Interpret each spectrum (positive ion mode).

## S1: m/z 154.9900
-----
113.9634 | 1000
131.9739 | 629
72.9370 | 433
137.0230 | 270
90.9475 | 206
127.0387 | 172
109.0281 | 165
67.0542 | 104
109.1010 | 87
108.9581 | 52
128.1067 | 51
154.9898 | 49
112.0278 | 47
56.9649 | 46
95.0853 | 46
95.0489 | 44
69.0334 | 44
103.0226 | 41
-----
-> Reads as iron adduct ion (FeC4H7N2O+). RT = 0.3 min

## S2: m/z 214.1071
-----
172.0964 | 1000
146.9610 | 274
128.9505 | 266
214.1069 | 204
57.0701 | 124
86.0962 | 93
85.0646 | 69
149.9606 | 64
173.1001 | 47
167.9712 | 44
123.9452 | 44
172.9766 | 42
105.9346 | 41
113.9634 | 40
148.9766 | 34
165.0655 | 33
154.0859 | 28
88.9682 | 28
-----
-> Neutral losses: C2H2O to 172.0964. Fragment formulas: 172.0964 C8H14NO3+, 86.0962 C5H12N+, 85.0646 C5H9O+, 57.0701 C4H9+. C10H16NO4+; most likely C10H15NO4 as [M+H]+. No structure assigned. RT = 0.4 min

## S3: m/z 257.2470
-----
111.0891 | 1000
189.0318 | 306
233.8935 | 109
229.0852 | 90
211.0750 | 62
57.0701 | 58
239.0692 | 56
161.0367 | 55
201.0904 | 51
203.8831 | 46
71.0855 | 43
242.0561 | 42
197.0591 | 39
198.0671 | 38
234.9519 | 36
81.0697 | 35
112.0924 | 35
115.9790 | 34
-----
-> Fragment formulas: 71.0855 C5H11+, 57.0701 C4H9+. Best ion formula, uncertain: C16H33O2+. Much of the strong signal is not assigned to this ion. RT = 0.2 min

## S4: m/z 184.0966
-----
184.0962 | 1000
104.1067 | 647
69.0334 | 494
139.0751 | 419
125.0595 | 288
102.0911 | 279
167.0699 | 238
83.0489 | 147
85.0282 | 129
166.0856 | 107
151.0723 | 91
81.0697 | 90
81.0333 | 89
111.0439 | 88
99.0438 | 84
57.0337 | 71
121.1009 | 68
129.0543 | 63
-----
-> Neutral losses: NH3 to 167.0699, H2O to 166.0856, CH3NO to 139.0751. Fragments: 139.0751 C8H11O2+, 69.0334 C4H5O+. Ion formula C9H14NO3+; adduct and structure open. RT = 0.2 min

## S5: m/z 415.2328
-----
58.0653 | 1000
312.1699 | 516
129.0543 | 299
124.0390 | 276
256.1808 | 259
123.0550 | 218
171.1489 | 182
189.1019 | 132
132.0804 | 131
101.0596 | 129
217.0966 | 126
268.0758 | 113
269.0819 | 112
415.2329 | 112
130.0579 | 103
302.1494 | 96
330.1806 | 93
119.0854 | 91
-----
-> Fragment formulas: 312.1699 C18H22N3O2+, 129.0543 C6H9O3+, 124.0390 C6H6NO2+, 58.0653 C3H8N+. [M+H]+ of C22H30N4O4; probably Tentoxin, CC(C)CC1NC(=O)C(C)N(C)C(=O)CNC(=O)C(=Cc2ccccc2)N(C)C1=O or a near isomer. RT = 0.4 min.
Structure candidates for C22H30N4O4 [M+H]+, most likely first: Tentoxin, CC(C)CC1NC(=O)C(C)N(C)C(=O)CNC(=O)C(=Cc2ccccc2)N(C)C1=O, p=77% | CC(C)CC1NC(=O)C(=Cc2ccccc2)N(C)C(=O)CNC(=O)C(C)N(C)C1=O, p=5% | something else, p=18%

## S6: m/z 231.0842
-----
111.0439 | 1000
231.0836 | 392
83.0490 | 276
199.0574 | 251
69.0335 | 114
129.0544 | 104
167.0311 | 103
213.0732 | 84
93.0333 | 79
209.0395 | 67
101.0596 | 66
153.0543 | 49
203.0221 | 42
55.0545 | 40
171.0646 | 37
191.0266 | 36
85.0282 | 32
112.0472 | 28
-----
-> Neutral losses: CH4O to 199.0574. By mass alone: 111.0439 C6H7O2+, 83.0490 C5H7O+, 69.0335 C4H5O+. Candidate ion formulas, none certain: C8H16NaO6+ (81% of fragment height). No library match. RT = 0.5 min

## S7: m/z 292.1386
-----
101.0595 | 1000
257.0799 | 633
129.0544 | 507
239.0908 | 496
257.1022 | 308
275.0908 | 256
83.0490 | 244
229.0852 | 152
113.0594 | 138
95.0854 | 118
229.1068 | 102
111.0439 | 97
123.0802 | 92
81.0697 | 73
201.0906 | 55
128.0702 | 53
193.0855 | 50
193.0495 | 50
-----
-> Neutral losses: H2O + NH3 to 257.1022. Fragment formulas: 239.0908 C12H15O5+, 129.0544 C6H9O3+, 101.0595 C5H9O2+. C12H22NO7+; most likely C12H18O7 as [M+NH4]+. No structure assigned. RT = 0.5 min

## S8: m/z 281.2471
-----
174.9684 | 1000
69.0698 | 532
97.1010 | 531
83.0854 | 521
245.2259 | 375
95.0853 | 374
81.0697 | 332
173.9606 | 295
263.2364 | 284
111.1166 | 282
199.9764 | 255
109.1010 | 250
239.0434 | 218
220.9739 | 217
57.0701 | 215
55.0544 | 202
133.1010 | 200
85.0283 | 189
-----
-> Neutral losses: H2O to 263.2364, 2 H2O to 245.2259. Main product ions: 245.2259 C18H29+, 97.1010 C7H13+, 83.0854 C6H11+, 69.0698 C5H9+. Ion formula C18H33O2+; adduct and structure open. RT = 0.2 min

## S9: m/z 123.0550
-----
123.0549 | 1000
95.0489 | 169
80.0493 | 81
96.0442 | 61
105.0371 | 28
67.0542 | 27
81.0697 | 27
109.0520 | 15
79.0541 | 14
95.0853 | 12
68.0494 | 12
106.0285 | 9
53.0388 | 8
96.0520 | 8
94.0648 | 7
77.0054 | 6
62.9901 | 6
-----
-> Neutral losses: HCN to 96.0442, HNCO to 80.0493. Fragments: 96.0442 C5H6NO+, 80.0493 C5H6N+. Ion formula C6H7N2O+; adduct and structure open. RT = 0.4 min

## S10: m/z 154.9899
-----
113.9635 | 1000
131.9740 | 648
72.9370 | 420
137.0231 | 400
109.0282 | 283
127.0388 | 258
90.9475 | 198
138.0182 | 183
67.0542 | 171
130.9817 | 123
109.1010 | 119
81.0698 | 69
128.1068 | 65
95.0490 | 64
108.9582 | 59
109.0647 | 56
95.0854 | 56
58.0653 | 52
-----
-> Reads as iron adduct ion (FeC4H7N2O+). RT = 0.5 min

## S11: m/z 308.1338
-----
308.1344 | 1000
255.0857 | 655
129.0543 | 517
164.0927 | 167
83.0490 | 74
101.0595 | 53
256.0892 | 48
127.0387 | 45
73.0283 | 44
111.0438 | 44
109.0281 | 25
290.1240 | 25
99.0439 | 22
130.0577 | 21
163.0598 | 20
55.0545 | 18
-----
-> Best ion formula, uncertain: C12H22NO8+. Another ion of the same compound would help confirm this. RT = 0.5 min

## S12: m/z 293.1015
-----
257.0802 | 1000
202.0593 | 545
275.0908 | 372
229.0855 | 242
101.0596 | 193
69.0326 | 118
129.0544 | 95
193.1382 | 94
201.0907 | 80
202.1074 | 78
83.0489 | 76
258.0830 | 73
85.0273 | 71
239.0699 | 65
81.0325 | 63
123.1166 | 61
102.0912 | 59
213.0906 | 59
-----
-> Neutral losses: H2O to 275.0908, 2 H2O to 257.0802, CH2O2 + H2O to 229.0855. Peaks explained: 275.0908 C15H15O5+, 257.0802 C15H13O4+. [M+H]+ of C15H16O6; probably Altenuene, COc1cc(O)c2c(c1)C1=CC(O)C(O)CC1(C)OC2=O or a near isomer. RT = 0.2 min.
Structure candidates for C15H16O6 [M+H]+, most likely first: Altenuene, COc1cc(O)c2c(c1)C1=CC(O)C(O)CC1(C)OC2=O, p=47% | COc1cc(O)c2c(c1)C1=C(C)CC(O)C(O)C1OC2=O, p=3% | something else, p=50%

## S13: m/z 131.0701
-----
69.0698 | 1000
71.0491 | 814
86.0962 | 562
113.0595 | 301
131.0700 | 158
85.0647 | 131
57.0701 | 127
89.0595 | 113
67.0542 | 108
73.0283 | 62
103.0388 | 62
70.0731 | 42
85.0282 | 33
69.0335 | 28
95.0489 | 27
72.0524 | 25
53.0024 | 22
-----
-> Neutral losses: H2O to 113.0595, CH2O2 to 85.0647, C2H4O2 to 71.0491, C2H2O3 to 57.0701. By mass alone: 113.0595 C6H9O2+, 71.0491 C4H7O+, 69.0698 C5H9+. No confident formula. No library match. RT = 0.5 min

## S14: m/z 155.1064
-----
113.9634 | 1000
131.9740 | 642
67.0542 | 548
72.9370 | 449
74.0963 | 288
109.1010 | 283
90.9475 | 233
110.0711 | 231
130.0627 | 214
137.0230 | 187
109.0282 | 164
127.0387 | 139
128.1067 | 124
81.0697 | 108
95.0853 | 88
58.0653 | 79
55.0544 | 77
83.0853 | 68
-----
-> Neutral losses: CH2O2 to 109.1010. Best ion formula, uncertain: C9H15O2+. A better scan would help confirm this. Much of the strong signal is not assigned to this ion. RT = 0.2 min

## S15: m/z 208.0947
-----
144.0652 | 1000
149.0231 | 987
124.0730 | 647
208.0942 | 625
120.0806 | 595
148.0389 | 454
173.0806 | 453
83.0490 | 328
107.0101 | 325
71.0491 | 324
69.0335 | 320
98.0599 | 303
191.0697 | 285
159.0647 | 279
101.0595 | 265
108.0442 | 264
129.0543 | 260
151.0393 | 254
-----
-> Best ion formula, uncertain: C9H15NNaO3+. Another ion of the same compound would help confirm this. RT = 0.4 min

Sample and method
Sample origin: Alternaria
Acquired on: Q Exactive
Material: fungal culture extract
Method: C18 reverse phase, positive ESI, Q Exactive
Extract: ethyl acetate
Time: 3 weeks
Project: Chemical and Genetic Fungal Diversity
